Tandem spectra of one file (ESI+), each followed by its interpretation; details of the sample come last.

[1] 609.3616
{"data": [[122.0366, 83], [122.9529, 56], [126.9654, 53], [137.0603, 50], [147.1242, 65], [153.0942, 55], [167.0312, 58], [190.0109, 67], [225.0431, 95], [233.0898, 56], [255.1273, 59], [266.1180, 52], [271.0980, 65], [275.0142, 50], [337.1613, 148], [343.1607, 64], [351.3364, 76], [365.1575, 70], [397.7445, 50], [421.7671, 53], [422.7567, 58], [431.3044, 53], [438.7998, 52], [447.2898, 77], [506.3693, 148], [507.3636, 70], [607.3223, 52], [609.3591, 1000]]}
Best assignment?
Likely siloxane background ion. This scan alone may not settle the call. Elutes at 11.6 min.

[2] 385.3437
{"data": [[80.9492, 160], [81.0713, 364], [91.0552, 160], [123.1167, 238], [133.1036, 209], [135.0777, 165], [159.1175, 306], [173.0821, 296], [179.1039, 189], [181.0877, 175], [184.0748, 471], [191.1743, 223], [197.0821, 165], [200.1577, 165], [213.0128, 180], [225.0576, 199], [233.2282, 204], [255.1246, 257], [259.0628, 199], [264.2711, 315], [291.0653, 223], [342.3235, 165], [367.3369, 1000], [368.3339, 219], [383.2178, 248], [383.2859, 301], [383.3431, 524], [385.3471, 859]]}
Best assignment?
By mass alone: 159.1175 C12H15+, 123.1167 C9H15+, 91.0552 C7H7+. No confident formula. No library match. Elutes at 12.1 min.

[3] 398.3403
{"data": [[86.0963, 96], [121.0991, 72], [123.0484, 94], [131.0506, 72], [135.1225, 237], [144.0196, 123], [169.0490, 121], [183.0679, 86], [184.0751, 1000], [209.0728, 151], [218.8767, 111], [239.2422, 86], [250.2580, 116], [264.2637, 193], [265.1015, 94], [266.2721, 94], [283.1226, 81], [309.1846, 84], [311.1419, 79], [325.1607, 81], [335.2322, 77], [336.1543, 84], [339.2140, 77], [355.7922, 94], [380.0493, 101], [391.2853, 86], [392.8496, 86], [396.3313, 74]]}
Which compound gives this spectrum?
By mass alone: 86.0963 C5H12N+. No confident formula. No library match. Elutes at 12.1 min.

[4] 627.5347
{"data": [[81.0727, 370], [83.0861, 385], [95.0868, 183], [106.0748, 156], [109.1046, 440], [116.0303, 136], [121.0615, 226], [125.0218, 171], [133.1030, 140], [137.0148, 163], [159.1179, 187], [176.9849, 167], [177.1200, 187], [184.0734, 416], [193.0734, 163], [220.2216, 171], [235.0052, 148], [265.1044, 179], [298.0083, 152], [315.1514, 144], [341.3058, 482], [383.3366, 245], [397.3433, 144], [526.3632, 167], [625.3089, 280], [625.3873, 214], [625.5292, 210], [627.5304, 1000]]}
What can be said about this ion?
By mass alone: 159.1179 C12H15+, 95.0868 C7H11+, 83.0861 C6H11+. No confident formula. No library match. Elutes at 12.3 min.

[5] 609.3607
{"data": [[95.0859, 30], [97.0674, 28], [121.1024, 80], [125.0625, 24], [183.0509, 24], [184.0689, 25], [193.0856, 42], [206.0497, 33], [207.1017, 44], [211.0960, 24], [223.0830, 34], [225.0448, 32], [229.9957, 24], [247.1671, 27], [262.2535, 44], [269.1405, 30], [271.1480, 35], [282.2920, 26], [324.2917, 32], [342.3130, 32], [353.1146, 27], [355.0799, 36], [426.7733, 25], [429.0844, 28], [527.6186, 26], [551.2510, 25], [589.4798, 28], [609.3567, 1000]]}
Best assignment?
By mass alone: 121.1024 C9H13+, 95.0859 C7H11+. No confident formula. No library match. Elutes at 12.6 min.

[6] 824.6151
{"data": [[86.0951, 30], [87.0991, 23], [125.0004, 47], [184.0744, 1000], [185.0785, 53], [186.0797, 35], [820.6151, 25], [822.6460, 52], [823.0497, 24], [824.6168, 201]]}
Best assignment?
The ion is C47H87NO8P+. Likely class: Glycerophospholipids. This scan alone may not settle the call. Elutes at 12.6 min.
Fragment ions: 824.6168 = C47H87NO8P+ precursor | 184.0744 = C5H15NO4P+ | 125.0004 = C2H6O4P+

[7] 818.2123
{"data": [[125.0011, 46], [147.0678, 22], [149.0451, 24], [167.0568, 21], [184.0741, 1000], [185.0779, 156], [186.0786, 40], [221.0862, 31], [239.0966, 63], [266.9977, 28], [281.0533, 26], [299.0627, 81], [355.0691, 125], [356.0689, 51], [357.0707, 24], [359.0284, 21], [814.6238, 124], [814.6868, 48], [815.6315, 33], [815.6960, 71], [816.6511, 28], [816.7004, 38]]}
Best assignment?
Likely siloxane background ion. Elutes at 12.7 min.

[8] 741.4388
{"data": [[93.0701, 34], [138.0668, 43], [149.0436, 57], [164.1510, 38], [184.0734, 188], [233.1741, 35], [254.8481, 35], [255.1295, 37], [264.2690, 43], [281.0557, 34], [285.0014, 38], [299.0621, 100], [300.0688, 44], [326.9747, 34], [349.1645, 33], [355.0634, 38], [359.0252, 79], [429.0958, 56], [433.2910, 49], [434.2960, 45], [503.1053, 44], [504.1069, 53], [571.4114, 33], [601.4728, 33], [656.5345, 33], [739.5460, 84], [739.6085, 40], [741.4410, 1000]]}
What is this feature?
By mass alone: 138.0668 C6H8N3O+, 93.0701 C7H9+. No confident formula. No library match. Elutes at 12.8 min.

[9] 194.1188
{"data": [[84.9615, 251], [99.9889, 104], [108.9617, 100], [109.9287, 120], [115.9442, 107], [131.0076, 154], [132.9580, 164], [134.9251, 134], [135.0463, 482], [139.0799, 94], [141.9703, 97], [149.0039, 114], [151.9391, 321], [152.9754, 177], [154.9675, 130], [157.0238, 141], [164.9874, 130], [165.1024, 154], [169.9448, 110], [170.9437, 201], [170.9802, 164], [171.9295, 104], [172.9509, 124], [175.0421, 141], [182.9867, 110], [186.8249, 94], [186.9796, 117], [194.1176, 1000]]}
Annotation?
Ion formula probably C11H16NO2+. This scan alone may not settle the call. Some main peaks are unassigned, so the spectrum may be mixed. Elutes at 13.7 min.

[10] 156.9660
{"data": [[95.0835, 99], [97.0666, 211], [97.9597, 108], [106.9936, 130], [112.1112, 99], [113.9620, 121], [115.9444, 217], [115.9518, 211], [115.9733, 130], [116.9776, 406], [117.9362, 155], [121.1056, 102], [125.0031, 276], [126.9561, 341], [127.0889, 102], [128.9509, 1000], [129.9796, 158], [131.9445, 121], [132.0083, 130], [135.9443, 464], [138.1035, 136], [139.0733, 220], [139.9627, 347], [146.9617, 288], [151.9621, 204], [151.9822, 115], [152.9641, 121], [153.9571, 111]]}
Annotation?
Likely inorganic or metal-containing ion. Elutes at 14.2 min.

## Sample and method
Organism or sample type: Mus musculus
Instrument: maXis 4G
Preparation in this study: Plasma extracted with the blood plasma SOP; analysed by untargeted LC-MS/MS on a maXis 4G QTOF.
Group: specific-pathogen-free mouse
Study: Nobel twin study blood plasma
